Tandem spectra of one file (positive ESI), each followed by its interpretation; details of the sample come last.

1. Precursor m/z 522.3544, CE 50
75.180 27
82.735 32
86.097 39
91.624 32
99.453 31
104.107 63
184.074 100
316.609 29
Composition C26H53NO7P+; not identified further. RT = 63 s.
Peak assignments: m/z 86.097 C5H12N+; m/z 104.107 C5H14NO+; m/z 184.074 C5H15NO4P+

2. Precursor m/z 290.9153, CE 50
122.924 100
Likely inorganic or metal-containing ion. The spectrum may be mixed. RT = 466 s

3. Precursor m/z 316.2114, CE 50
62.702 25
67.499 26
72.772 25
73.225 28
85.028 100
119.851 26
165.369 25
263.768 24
Composition C16H30NO5+; not identified further. Much of the strong signal is not assigned to this ion. RT = 96 s

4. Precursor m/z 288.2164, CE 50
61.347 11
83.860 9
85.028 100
Composition C15H30NO4+; not identified further. Likely class: Fatty Acyls. This scan alone may not settle the call. RT = 90 s.
Peak assignments: m/z 85.028 C4H5O2+

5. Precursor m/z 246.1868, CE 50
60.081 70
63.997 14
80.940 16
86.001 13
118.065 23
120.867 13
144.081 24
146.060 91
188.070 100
Small ions: 118.065 C8H8N+, 60.081 C3H10N+. RT = 179 s

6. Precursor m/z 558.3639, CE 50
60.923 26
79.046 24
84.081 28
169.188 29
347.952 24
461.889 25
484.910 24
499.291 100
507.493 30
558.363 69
Mass differences fit C3H9N to 499.291. Small ions: 84.081 C5H10N+. Possible markers: 84.081 (lysine or pipecolate immonium). RT = 570 s

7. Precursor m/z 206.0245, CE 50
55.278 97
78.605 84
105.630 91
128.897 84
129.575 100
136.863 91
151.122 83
Ion formula probably C5H13KNO3S+. This ion alone may not settle the call. Much of the strong signal is not assigned to this ion. RT = 497 s

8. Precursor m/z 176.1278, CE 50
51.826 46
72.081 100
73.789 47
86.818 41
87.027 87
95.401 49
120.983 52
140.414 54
Likely formula C8H17NO3 ([M+H]+, ion C8H18NO3+). Much of the strong signal is not assigned to this ion. RT = 99 s

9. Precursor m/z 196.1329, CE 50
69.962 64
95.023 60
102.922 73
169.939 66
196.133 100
Ion formula probably C11H18NO2+. Much of the strong signal is not assigned to this ion. RT = 340 s

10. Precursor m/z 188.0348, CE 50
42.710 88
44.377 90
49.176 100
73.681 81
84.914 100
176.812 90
Composition C5H11NNaO3S+; not identified further. This ion alone may not settle the call. Much of the strong signal is not assigned to this ion. RT = 575 s

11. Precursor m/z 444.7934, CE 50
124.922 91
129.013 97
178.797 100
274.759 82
Likely inorganic or metal-containing ion. RT = 463 s

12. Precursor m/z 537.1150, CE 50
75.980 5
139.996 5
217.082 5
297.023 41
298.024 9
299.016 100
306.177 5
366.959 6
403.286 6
Not annotated. RT = 586 s

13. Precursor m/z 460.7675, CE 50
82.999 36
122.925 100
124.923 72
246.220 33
Likely inorganic or metal-containing ion. RT = 449 s

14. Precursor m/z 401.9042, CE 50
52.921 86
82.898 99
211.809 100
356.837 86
Likely inorganic or metal-containing ion. RT = 487 s

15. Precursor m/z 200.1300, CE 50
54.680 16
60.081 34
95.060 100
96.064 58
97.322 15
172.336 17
[M+H]+ of C9H15N3O2; best candidate, uncertain: Hercynine, C[N+](C)(C)C(Cc1cnc[nH]1)C(=O)[O-]. The selected precursor is its M+2 isotope peak. The spectrum may be mixed. RT = 595 s

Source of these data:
Species: Homo sapiens (uninfected)
MS platform: Thermo Orbitrap Exploris 240
Run details: treatment: vehicle (DMSO); health: uninfected; time: 12 h; material: red blood cells; chromatography: HILIC; Atlantis Premier BEH Z-HILIC (100 x 2.1mm, 1.7um)
Data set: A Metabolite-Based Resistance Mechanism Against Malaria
